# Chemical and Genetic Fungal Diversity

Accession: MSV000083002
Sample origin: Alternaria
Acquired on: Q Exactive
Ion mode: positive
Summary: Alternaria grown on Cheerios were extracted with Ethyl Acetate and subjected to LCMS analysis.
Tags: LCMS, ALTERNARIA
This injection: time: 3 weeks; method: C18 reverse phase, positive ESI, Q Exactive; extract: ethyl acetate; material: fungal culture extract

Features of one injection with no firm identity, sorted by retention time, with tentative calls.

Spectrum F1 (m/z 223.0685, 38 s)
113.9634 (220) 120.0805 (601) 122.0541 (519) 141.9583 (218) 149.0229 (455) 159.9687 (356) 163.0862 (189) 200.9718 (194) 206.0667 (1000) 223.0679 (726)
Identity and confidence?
Composition C8H12N2NaO4+; not identified further. Another ion of the same compound would help confirm this.

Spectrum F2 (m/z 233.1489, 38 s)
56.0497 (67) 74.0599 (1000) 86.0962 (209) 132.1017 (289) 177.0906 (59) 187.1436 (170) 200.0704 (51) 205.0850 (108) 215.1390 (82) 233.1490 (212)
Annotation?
Ion C10H21N2O4+, likely [M+H]+ of C10H20N2O4; structure open. Likely class: Carboxylic acids and derivatives.
Annotated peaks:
  56.0497: C3H6N+ (loss of C7H15NO4)
  74.0599: C3H8NO+ (loss of C7H13NO3)
  86.0962: C5H12N+ (loss of C5H9NO4)
  132.1017: C6H14NO2+ (loss of C4H7NO2)
  187.1436: C9H19N2O2+ (loss of CH2O2)
  215.1390: C10H19N2O3+ (loss of H2O)
  233.1490: C10H21N2O4+ (precursor)
Chance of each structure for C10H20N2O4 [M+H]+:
  Threonylleucine, CC(C)CC(NC(=O)C(N)C(C)O)C(=O)O: 0.30
  Thr-Ile, CCC(C)C(NC(=O)C(N)C(C)O)C(=O)O: 0.10
  none of these: 0.60

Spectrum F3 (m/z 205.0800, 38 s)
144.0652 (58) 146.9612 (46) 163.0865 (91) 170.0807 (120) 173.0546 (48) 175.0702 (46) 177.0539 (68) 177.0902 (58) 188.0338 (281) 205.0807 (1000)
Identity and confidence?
Mass differences fit CH2O to 175.0702, CH4O to 173.0546. Fragments with one fitting formula: 144.0652 C6H10NO3+.

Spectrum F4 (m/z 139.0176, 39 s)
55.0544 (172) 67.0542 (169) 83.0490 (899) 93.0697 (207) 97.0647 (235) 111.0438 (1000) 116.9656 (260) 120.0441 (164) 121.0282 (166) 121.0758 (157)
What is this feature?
Fragments with one fitting formula: 55.0544 C4H7+.

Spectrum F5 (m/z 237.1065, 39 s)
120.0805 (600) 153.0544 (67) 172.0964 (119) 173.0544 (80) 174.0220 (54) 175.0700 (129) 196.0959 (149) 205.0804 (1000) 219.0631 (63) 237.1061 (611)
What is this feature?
[M+Na]+ of C7H14N6O2; best candidate, uncertain: 2-N,4-N-bis(methoxymethyl)-1,3,5-triazine-2,4,6-triamine, COCNc1nc(N)nc(NCOC)n1. Likely class: Triazines. Another ion of the same compound would help confirm this.
Annotated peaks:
  205.0804: C6H10N6NaO+ (loss of CH4O)
  237.1061: C7H14N6NaO2+ (precursor)

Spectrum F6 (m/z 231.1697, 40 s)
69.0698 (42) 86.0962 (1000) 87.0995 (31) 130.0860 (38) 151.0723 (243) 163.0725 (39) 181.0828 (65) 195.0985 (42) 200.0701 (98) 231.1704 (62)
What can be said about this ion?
Ion C11H23N2O3+, likely [M+H]+ of C11H22N2O3; structure open.
Annotated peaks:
  69.0698: C5H9+ (loss of C6H14N2O3)
  86.0962: C5H12N+ (loss of C6H11NO3)
  231.1704: C11H23N2O3+ (precursor)
Chance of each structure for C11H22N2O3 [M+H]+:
  H-Ile-Val-OH, CCC(C)C(N)C(=O)NC(C(=O)O)C(C)C: 0.06
  Leucylvaline, CC(C)CC(N)C(=O)NC(C(=O)O)C(C)C: 0.04
  none of these: 0.90

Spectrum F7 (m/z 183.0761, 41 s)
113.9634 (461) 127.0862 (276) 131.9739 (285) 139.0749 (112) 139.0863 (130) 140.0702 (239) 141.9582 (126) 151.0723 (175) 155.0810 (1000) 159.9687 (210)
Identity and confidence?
Tentatively 4-(3-methyl-2,5-dioxoimidazolidin-1-yl)butanoic acid, CN1CC(=O)N(CCCC(=O)O)C1=O or a related isomer (C8H12N2O4, [M+H-H2O]+).
Annotated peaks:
  127.0862: C6H11N2O+ (loss of C2O2)
  139.0863: C7H11N2O+ (loss of CO2)
  140.0702: C7H10NO2+ (loss of HNCO)
  155.0810: C7H11N2O2+ (loss of CO)
Chance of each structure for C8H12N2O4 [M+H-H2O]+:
  4-(3-methyl-2,5-dioxoimidazolidin-1-yl)butanoic acid, CN1CC(=O)N(CCCC(=O)O)C1=O: 0.38
  none of these: 0.62

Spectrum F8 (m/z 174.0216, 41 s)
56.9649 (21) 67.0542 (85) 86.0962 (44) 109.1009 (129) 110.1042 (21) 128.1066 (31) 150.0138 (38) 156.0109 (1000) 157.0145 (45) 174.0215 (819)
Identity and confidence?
Ion formula probably C6H8NO3S+.
Annotated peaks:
  67.0542: C5H7+ (loss of CHNO3S)
  156.0109: C6H6NO2S+ (loss of H2O)
  174.0215: C6H8NO3S+ (precursor)
Chance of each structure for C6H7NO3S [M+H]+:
  2-(1-hydroxyethyl)-1,3-thiazole-4-carboxylic acid, CC(O)c1nc(C(=O)O)cs1: 0.14
  none of these: 0.86

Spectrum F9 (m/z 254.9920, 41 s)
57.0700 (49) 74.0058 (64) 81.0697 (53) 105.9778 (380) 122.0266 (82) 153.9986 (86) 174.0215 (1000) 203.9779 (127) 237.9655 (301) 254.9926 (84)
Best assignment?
Ion C6H11N2O3S3+, likely [M+H]+ of C6H10N2O3S3; structure open.
Annotated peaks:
  57.0700: C4H9+ (loss of C2H2N2O3S3)
  74.0058: C2H4NS+ (loss of C4H7NO3S2)
  81.0697: C6H9+ (loss of H2N2O3S3)
  105.9778: C2H4NS2+ (loss of C4H7NO3S)
  122.0266: C3H8NO2S+ (loss of C3H3NOS2)
  153.9986: C3H8NO2S2+ (loss of C3H3NOS)
  174.0215: C6H8NO3S+ (loss of H3NS2)
  203.9779: C6H6NO3S2+ (loss of H5NS)
  237.9655: C6H8NO3S3+ (loss of NH3)
  254.9926: C6H11N2O3S3+ (precursor)
Chance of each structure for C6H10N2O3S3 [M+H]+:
  NC1CSSSCC(C(=O)O)NC1=O (in silico): 0.11
  none of these: 0.89

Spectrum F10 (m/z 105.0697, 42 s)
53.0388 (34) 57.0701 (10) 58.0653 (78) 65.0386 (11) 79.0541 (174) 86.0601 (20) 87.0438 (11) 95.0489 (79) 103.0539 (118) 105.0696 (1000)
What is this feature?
Composition C8H9+; not identified further. Possibly formed in the source.

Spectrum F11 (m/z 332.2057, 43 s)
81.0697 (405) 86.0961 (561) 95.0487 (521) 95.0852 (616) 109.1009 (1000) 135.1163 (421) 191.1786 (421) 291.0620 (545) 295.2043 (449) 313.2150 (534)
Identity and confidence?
Ion formula probably C16H30NO6+.
Annotated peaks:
  81.0697: C6H9+
  86.0961: C5H12N+
  95.0487: C6H7O+
  95.0852: C7H11+
  109.1009: C8H13+
  135.1163: C10H15+ (loss of C6H15NO6)
  191.1786: C14H23+ (loss of C2H7NO6)

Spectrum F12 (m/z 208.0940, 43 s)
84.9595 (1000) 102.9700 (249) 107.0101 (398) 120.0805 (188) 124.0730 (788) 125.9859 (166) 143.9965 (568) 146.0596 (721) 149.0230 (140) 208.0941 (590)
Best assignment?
Composition C9H15NNaO3+; not identified further. Another ion of the same compound would help confirm this.

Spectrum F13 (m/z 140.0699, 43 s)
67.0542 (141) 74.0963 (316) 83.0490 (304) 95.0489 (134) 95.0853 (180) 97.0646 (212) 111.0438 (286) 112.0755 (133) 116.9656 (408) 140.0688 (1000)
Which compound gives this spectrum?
Ion formula probably C7H10NO2+. Possibly formed in the source.
Annotated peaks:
  67.0542: C5H7+ (loss of C2H3NO2)
  83.0490: C5H7O+ (loss of C2H3NO)
  95.0489: C6H7O+ (loss of CH3NO)
  97.0646: C6H9O+ (loss of HNCO)
  111.0438: C6H7O2+ (loss of CH3N)
  112.0755: C6H10NO+ (loss of CO)
  140.0688: C7H10NO2+ (precursor)

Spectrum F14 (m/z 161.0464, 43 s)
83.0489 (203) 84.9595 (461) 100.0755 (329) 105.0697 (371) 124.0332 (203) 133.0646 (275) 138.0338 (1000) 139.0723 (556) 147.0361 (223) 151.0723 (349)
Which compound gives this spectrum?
Fragments with one fitting formula: 100.0755 C5H10NO+, 83.0489 C5H7O+.

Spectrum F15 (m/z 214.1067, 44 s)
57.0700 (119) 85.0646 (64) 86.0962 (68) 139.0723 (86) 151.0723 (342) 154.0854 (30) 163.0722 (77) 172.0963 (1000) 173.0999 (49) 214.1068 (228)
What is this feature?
Ion C10H16NO4+, likely [M+H]+ of C10H15NO4; structure open.
Annotated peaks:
  57.0700: C4H9+ (loss of C6H7NO4)
  85.0646: C5H9O+ (loss of C5H7NO3)
  86.0962: C5H12N+ (loss of C5H4O4)
  172.0963: C8H14NO3+ (loss of C2H2O)
  214.1068: C10H16NO4+ (precursor)
